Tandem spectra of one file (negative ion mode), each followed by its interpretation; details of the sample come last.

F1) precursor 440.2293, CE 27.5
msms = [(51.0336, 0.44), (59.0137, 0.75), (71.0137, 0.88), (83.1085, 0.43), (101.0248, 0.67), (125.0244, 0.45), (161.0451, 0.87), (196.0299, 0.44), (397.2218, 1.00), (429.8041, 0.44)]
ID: Ion formula probably C22H34NO8-.

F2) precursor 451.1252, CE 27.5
msms = [(109.0296, 0.26, "C6H5O2-"), (123.0454, 0.21, "C7H7O2-"), (125.0246, 0.21, "C6H5O3-"), (137.0246, 0.33, "C7H5O3-"), (151.0403, 0.14, "C8H7O3-"), (161.0247, 0.13, "C9H5O3-"), (203.0715, 0.17, "C12H11O3-"), (245.0820, 0.27, "C14H13O4-"), (289.0721, 1.00, "C15H13O6-"), (451.1230, 0.36, "precursor")]
ID: Tentatively Catechin 7-O-glucopyranoside, OCC1OC(Oc2cc(O)c3c(c2)OC(c2ccc(O)c(O)c2)C(O)C3)C(O)C(O)C1O or a related isomer (C21H24O11, [M-H]-). Likely class: Flavonoids. (p = 0.52).
Structure candidates for C21H24O11 [M-H]-, most likely first: 0.38 Catechin 7-O-glucopyranoside, OCC1OC(Oc2cc(O)c3c(c2)OC(c2ccc(O)c(O)c2)C(O)C3)C(O)C(O)C1O | 0.14 Catechin-5-O-glucoside, OCC1OC(Oc2cc(O)cc3c2CC(O)C(c2ccc(O)c(O)c2)O3)C(O)C(O)C1O | 0.48 something else

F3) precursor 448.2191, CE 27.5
msms = [(59.0139, 0.97, "C2H3O2-"), (71.0138, 0.88, "C3H3O2-"), (85.0298, 0.23, "C4H5O2-"), (89.0246, 1.00, "C3H5O3-"), (101.0245, 0.54, "C4H5O3-"), (113.0248, 0.35, "C5H5O3-"), (119.0348, 0.39, "C4H7O4-"), (161.0457, 0.27, "C6H9O5-"), (179.0562, 0.33, "C6H11O6-"), (191.0564, 0.30, "C7H11O6-")]
ID: Ion formula probably C20H34NO10-. (p = 0.53).

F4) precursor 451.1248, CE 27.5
msms = [(109.0297, 0.16, "C6H5O2-"), (123.0454, 0.13, "C7H7O2-"), (125.0246, 0.14, "C6H5O3-"), (137.0245, 0.15, "C7H5O3-"), (151.0404, 0.08, "C8H7O3-"), (165.0195, 0.08, "C8H5O4-"), (203.0716, 0.11, "C12H11O3-"), (205.0507, 0.07, "C11H9O4-"), (245.0817, 0.16, "C14H13O4-"), (289.0721, 1.00, "C15H13O6-")]
ID: Tentatively Catechin 7-O-glucopyranoside, OCC1OC(Oc2cc(O)c3c(c2)OC(c2ccc(O)c(O)c2)C(O)C3)C(O)C(O)C1O or a related isomer (C21H24O11, [M-H]-). Likely class: Flavonoids. (p = 0.53).
Structure candidates for C21H24O11 [M-H]-, most likely first: 0.42 Catechin 7-O-glucopyranoside, OCC1OC(Oc2cc(O)c3c(c2)OC(c2ccc(O)c(O)c2)C(O)C3)C(O)C(O)C1O | 0.13 Catechin-5-O-glucoside, OCC1OC(Oc2cc(O)cc3c2CC(O)C(c2ccc(O)c(O)c2)O3)C(O)C(O)C1O | 0.05 Catechin 4'-O-glucopyranoside, OCC1OC(Oc2ccc(C3Oc4cc(O)cc(O)c4CC3O)cc2O)C(O)C(O)C1O | 0.04 Catechin 3'-glucoside, OCC1OC(Oc2cc(C3Oc4cc(O)cc(O)c4CC3O)ccc2O)C(O)C(O)C1O | 0.03 OCC1OC(CO)(OC2Cc3c(O)cc(O)cc3OC2c2ccc(O)c(O)c2)C(O)C1O | 0.33 something else

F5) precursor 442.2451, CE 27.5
msms = [(59.0138, 0.44, "C2H3O2-"), (69.0702, 0.42, "C5H9-"), (69.0744, 1.00), (71.0139, 0.50, "C3H3O2-"), (89.0247, 0.57, "C3H5O3-"), (101.0247, 0.24, "C4H5O3-"), (113.0249, 0.22, "C5H5O3-"), (119.0355, 0.52, "C4H7O4-"), (179.0569, 0.24, "C6H11O6-"), (399.2392, 0.26, "C21H35O7- (HNCO lost)")]
ID: Ion formula probably C22H36NO8-. (p = 0.63).

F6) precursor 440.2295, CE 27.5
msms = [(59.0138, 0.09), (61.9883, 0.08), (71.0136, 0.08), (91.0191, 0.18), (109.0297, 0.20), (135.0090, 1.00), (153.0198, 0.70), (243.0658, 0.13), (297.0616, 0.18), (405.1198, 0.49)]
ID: Small ions: 109.0297 C6H5O2-, 71.0136 C3H3O2-, 59.0138 C2H3O2-. No formula scored well. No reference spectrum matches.

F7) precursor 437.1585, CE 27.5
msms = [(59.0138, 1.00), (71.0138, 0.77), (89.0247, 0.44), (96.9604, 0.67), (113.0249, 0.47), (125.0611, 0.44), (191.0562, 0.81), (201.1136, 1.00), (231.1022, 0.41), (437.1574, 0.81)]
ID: Small ions: 125.0611 C7H9O2-, 113.0249 C5H5O3-, 89.0247 C3H5O3-, 71.0138 C3H3O2-, 59.0138 C2H3O2-. Often a marker: 113.0249 (hexuronic acid or hexose fragment), 89.0247 (lactate); isomers are possible. No formula scored well. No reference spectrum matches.

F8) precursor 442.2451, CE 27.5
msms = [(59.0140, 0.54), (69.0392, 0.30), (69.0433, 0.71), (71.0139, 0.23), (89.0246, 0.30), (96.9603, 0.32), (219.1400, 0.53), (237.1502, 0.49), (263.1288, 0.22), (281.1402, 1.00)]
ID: Small ions: 89.0246 C3H5O3-, 71.0139 C3H3O2-, 59.0140 C2H3O2-. Often a marker: 89.0246 (lactate); isomers are possible. No formula scored well. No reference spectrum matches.

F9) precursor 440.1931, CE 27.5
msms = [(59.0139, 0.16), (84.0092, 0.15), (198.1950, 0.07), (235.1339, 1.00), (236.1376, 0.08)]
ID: Small ions: 84.0092 C3H2NO2-, 59.0139 C2H3O2-. No formula scored well. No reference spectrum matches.

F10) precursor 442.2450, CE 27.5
msms = [(59.0138, 1.00, "C2H3O2-"), (71.0138, 0.69, "C3H3O2-"), (89.0245, 0.89, "C3H5O3-"), (101.0246, 0.30, "C4H5O3-"), (149.0452, 0.34, "C5H9O5-"), (149.0973, 0.25, "C10H13O-"), (237.1501, 0.27, "C14H21O3-"), (243.0670, 0.47, "C14H11O4-"), (244.0697, 0.32), (281.1394, 0.60, "C15H21O5-")]
ID: Ion formula probably C22H36NO8-. (p = 0.80).

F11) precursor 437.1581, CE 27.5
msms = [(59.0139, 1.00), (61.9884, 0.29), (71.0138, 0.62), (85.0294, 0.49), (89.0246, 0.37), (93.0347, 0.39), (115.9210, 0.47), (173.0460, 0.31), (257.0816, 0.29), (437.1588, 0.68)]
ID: Small ions: 173.0460 C7H9O5-, 93.0347 C6H5O-, 89.0246 C3H5O3-, 85.0294 C4H5O2-, 71.0138 C3H3O2-, 59.0139 C2H3O2-. Often a marker: 93.0347 (phenolate), 89.0246 (lactate); isomers are possible. No formula scored well. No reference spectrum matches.

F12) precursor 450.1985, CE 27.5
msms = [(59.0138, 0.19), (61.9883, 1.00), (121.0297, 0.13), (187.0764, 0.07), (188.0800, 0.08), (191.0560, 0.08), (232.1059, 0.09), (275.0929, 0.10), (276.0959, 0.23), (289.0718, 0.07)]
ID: Small ions: 59.0138 C2H3O2-. No formula scored well. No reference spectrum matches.

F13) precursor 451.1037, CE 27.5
msms = [(109.0296, 0.24, "C6H5O2-"), (123.0453, 0.11, "C7H7O2-"), (177.0195, 0.20, "C9H5O4-"), (189.0195, 0.47), (190.0268, 0.10, "C10H6O4-•"), (191.0354, 0.11, "C10H7O4-"), (217.0144, 0.29), (219.0301, 0.12, "C11H7O5-"), (341.0667, 1.00, "C18H13O7-"), (451.1034, 0.20, "precursor")]
ID: Ion C24H19O9-, likely [M-H]- of C24H20O9; structure open. Likely class: Flavonoids. (p = 1.00).
Structure candidates for C24H20O9 [M-H]-, most likely first: 0.30 Cinchonain-Ib, O=C1CC(c2ccc(O)c(O)c2)c2c(cc(O)c3c2OC(c2ccc(O)c(O)c2)C(O)C3)O1 | 0.21 cinchonain Id, O=C1CC(c2ccc(O)c(O)c2)c2c(O)cc3c(c2O1)CC(O)C(c1ccc(O)c(O)c1)O3 | 0.05 O=C1CC(c2ccc(O)c(O)c2)c2c(cc3c(c2O)CC(O)C(c2ccc(O)c(O)c2)O3)O1 | 0.44 something else

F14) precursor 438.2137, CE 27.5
msms = [(69.0613, 0.65), (84.0092, 0.14, "C3H2NO2-"), (233.1549, 1.00, "C15H21O2-"), (383.7519, 0.08)]
ID: Ion formula probably C22H32NO8-. (p = 0.52).

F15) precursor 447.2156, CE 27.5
msms = [(78.9591, 0.58, "O3P-"), (96.9696, 0.07, "H2O4P-"), (151.0037, 0.04), (152.9960, 1.00, "C3H6O5P-"), (171.0065, 0.06, "C3H8O6P-"), (255.0301, 0.07), (271.0250, 0.12), (300.0276, 0.19), (301.0352, 0.15), (447.2165, 0.07, "precursor")]
ID: Likely the lipid LPA 18:3;O (C21H37O8P, [M-H]-). (p = 0.78).

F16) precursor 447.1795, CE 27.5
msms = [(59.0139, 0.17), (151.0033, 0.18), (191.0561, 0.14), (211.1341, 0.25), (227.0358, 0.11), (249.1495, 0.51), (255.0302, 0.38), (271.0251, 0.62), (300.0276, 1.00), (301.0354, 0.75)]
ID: Small ions: 59.0139 C2H3O2-. No formula scored well. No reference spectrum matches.

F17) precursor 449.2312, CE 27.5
msms = [(78.9591, 0.53, "O3P-"), (96.9697, 0.07, "H2O4P-"), (150.9803, 0.02), (152.9960, 1.00, "C3H6O5P-"), (153.9993, 0.02), (171.0068, 0.04, "C3H8O6P-"), (191.0564, 0.01), (449.2273, 0.08, "precursor")]
ID: A weak lead: LPA 18:2;O, C21H39O8P, [M-H]-. (p = 0.94).

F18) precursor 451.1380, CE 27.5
msms = [(59.0139, 0.82, "C2H3O2-"), (61.9883, 0.52), (68.9930, 0.40), (68.9972, 0.63), (71.0138, 0.62, "C3H3O2-"), (89.0246, 0.21, "C3H5O3-"), (101.0247, 0.31, "C4H5O3-"), (181.0873, 0.25, "C10H13O3-"), (415.1615, 1.00, "C19H27O10- (HCl lost)"), (451.1396, 0.46, "precursor")]
ID: Ion formula probably C19H28ClO10-. (p = 0.51).

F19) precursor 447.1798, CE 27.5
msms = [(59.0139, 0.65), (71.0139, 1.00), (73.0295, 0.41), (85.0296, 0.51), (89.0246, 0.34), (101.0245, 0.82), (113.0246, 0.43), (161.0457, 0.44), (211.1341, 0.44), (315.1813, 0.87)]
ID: Small ions: 161.0457 C6H9O5-, 113.0246 C5H5O3-, 101.0245 C4H5O3-, 89.0246 C3H5O3-, 85.0296 C4H5O2-, 73.0295 C3H5O2-, 71.0139 C3H3O2-, 59.0139 C2H3O2-. Often a marker: 161.0457 (hexose fragment), 113.0246 (hexuronic acid or hexose fragment), 89.0246 (lactate); isomers are possible. Ranked ion formulas (unconfirmed): C19H31N2O8S-, score 0.11. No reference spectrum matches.

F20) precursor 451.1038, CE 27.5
msms = [(109.0296, 0.25, "C6H5O2-"), (123.0453, 0.12, "C7H7O2-"), (177.0194, 0.24, "C9H5O4-"), (189.0194, 0.54), (190.0268, 0.12, "C10H6O4-•"), (191.0352, 0.11, "C10H7O4-"), (217.0143, 0.32), (219.0299, 0.12, "C11H7O5-"), (341.0667, 1.00, "C18H13O7-"), (451.1042, 0.20, "precursor")]
ID: Ion C24H19O9-, likely [M-H]- of C24H20O9; structure open. Likely class: Flavonoids. (p = 1.00).
Structure candidates for C24H20O9 [M-H]-, most likely first: 0.30 Cinchonain-Ib, O=C1CC(c2ccc(O)c(O)c2)c2c(cc(O)c3c2OC(c2ccc(O)c(O)c2)C(O)C3)O1 | 0.21 cinchonain Id, O=C1CC(c2ccc(O)c(O)c2)c2c(O)cc3c(c2O1)CC(O)C(c1ccc(O)c(O)c1)O3 | 0.05 O=C1CC(c2ccc(O)c(O)c2)c2c(cc3c(c2O)CC(O)C(c2ccc(O)c(O)c2)O3)O1 | 0.44 something else

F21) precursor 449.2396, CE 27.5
msms = [(59.0138, 1.00, "C2H3O2-"), (61.9883, 0.41), (89.0245, 0.19, "C3H5O3-"), (125.0246, 0.64, "C6H5O3-"), (173.0451, 0.25, "C7H9O5-"), (187.0765, 0.23, "C12H11O2-"), (259.0611, 0.47), (269.0455, 0.40), (275.0927, 0.53), (287.0563, 0.36)]
ID: Ion formula probably C21H37O10-. This spectrum alone may not be enough to confirm it. (p = 0.57).

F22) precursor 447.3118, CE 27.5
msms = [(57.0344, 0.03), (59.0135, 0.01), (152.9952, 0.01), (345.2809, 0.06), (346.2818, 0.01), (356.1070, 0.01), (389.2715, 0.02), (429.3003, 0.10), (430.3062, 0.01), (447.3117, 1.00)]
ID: The ion is C27H43O5-.

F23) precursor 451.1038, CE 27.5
msms = [(109.0296, 0.25, "C6H5O2-"), (123.0453, 0.12, "C7H7O2-"), (177.0194, 0.23, "C9H5O4-"), (189.0194, 0.55), (190.0268, 0.11, "C10H6O4-•"), (191.0350, 0.11, "C10H7O4-"), (217.0143, 0.31), (219.0298, 0.12, "C11H7O5-"), (341.0667, 1.00, "C18H13O7-"), (451.1036, 0.17, "precursor")]
ID: Ion C24H19O9-, likely [M-H]- of C24H20O9; structure open. Likely class: Flavonoids. (p = 1.00).
Structure candidates for C24H20O9 [M-H]-, most likely first: 0.30 Cinchonain-Ib, O=C1CC(c2ccc(O)c(O)c2)c2c(cc(O)c3c2OC(c2ccc(O)c(O)c2)C(O)C3)O1 | 0.21 cinchonain Id, O=C1CC(c2ccc(O)c(O)c2)c2c(O)cc3c(c2O1)CC(O)C(c1ccc(O)c(O)c1)O3 | 0.05 O=C1CC(c2ccc(O)c(O)c2)c2c(cc3c(c2O)CC(O)C(c2ccc(O)c(O)c2)O3)O1 | 0.44 something else

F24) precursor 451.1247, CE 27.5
msms = [(109.0296, 0.13, "C6H5O2-"), (123.0454, 0.11, "C7H7O2-"), (125.0245, 0.10, "C6H5O3-"), (137.0245, 0.13, "C7H5O3-"), (151.0402, 0.05, "C8H7O3-"), (203.0715, 0.07, "C12H11O3-"), (245.0820, 0.11, "C14H13O4-"), (289.0719, 1.00, "C15H13O6-"), (290.0753, 0.07), (451.1247, 0.06, "precursor")]
ID: Tentatively Catechin 7-O-glucopyranoside, OCC1OC(Oc2cc(O)c3c(c2)OC(c2ccc(O)c(O)c2)C(O)C3)C(O)C(O)C1O or a related isomer (C21H24O11, [M-H]-). Likely class: Flavonoids. (p = 0.52).
Structure candidates for C21H24O11 [M-H]-, most likely first: 0.42 Catechin 7-O-glucopyranoside, OCC1OC(Oc2cc(O)c3c(c2)OC(c2ccc(O)c(O)c2)C(O)C3)C(O)C(O)C1O | 0.13 Catechin-5-O-glucoside, OCC1OC(Oc2cc(O)cc3c2CC(O)C(c2ccc(O)c(O)c2)O3)C(O)C(O)C1O | 0.05 Catechin 4'-O-glucopyranoside, OCC1OC(Oc2ccc(C3Oc4cc(O)cc(O)c4CC3O)cc2O)C(O)C(O)C1O | 0.04 Catechin 3'-glucoside, OCC1OC(Oc2cc(C3Oc4cc(O)cc(O)c4CC3O)ccc2O)C(O)C(O)C1O | 0.03 OCC1OC(CO)(OC2Cc3c(O)cc(O)cc3OC2c2ccc(O)c(O)c2)C(O)C1O | 0.33 something else

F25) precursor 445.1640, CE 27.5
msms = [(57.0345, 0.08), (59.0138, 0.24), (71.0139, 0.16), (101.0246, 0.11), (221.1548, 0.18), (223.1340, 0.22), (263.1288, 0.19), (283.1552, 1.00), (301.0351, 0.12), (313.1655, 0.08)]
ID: Reads as metal adduct ion. (p = 0.51).

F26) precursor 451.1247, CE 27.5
msms = [(57.0346, 0.05, "C3H5O-"), (83.0139, 0.09, "C4H3O2-"), (109.0296, 0.06, "C6H5O2-"), (123.0453, 0.08, "C7H7O2-"), (125.0246, 0.38, "C6H5O3-"), (137.0246, 1.00, "C7H5O3-"), (150.0325, 0.10, "C8H6O3-•"), (151.0402, 0.21, "C8H7O3-"), (271.0609, 0.07, "C15H11O5-"), (451.1248, 0.13, "precursor")]
ID: Tentatively Catechin 3-O-glucose, OCC1OC(OC2Cc3c(O)cc(O)cc3OC2c2ccc(O)c(O)c2)C(O)C(O)C1O or a related isomer (C21H24O11, [M-H]-). Likely class: Flavonoids. (p = 0.52).
Structure candidates for C21H24O11 [M-H]-, most likely first: 0.52 Catechin 3-O-glucose, OCC1OC(OC2Cc3c(O)cc(O)cc3OC2c2ccc(O)c(O)c2)C(O)C(O)C1O | 0.03 OCC1OC(CO)(OC2Cc3c(O)cc(O)cc3OC2c2ccc(O)c(O)c2)C(O)C1O | 0.45 something else

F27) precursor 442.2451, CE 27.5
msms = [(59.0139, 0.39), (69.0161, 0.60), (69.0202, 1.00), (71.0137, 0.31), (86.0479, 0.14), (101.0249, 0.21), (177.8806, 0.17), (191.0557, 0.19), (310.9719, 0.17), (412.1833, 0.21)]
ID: Small ions: 101.0249 C4H5O3-, 71.0137 C3H3O2-, 59.0139 C2H3O2-. No formula scored well. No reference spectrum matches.

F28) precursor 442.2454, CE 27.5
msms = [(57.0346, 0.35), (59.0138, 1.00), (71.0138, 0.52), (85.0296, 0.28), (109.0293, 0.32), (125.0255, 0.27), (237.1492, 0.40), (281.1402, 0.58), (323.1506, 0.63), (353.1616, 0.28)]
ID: Small ions: 109.0293 C6H5O2-, 85.0296 C4H5O2-, 71.0138 C3H3O2-, 59.0138 C2H3O2-, 57.0346 C3H5O-. Ranked ion formulas (unconfirmed): C22H36NO8-, score 0.37. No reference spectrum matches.

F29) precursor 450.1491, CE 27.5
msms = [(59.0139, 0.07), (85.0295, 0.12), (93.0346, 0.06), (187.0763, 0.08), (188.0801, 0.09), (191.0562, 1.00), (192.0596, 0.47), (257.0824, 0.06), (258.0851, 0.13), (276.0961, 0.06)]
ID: Small ions: 93.0346 C6H5O-, 85.0295 C4H5O2-, 59.0139 C2H3O2-. No formula scored well. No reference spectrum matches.

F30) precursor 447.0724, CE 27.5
msms = [(59.0139, 0.09, "C2H3O2-"), (71.0139, 0.06, "C3H3O2-"), (227.0352, 0.07, "C13H7O4-"), (282.0173, 0.07), (285.0402, 0.09, "C15H9O6-"), (295.0248, 0.65), (296.0315, 0.19), (297.0396, 0.06), (323.0199, 0.13), (447.0717, 1.00, "precursor")]
ID: [M-H]- of C24H16O9, probably Mururin A, O=c1cc2oc3cc4c(c5oc(O)cc(c2cc1O)c35)CC(O)C(c1ccc(O)c(O)c1)O4. (p = 0.74).
Structure candidates for C24H16O9 [M-H]-, most likely first: 0.74 Mururin A, O=c1cc2oc3cc4c(c5oc(O)cc(c2cc1O)c35)CC(O)C(c1ccc(O)c(O)c1)O4 | 0.26 something else

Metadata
Source given for the study: Schisandra chinensis
Mass spectrometer: Q Exactive
Project: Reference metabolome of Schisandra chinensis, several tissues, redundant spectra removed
